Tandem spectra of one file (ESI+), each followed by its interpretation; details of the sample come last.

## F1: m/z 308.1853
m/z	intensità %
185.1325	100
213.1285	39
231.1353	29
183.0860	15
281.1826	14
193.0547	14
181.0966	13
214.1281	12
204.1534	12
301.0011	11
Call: Composition C17H26NO4+; not identified further. Retention time: 346 s.

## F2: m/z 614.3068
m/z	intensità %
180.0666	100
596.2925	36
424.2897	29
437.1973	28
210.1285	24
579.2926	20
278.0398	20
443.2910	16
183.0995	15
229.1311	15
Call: Candidate ion formulas, none certain: C28H50NNaO10P+ (82% of fragment height). Retention time: 391 s.

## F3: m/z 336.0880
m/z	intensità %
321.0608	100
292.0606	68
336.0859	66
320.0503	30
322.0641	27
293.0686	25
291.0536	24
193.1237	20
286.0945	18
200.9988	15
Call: Ion formula probably C19H14NO5+. This scan alone may not settle the call. Retention time: 259 s.

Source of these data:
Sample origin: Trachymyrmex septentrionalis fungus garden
Acquired on: maXis
Run details: extract: dichloromethane/methanol; material: fungus garden; method: C18 reversed phase, ESI, maXis Q-TOF
Dataset: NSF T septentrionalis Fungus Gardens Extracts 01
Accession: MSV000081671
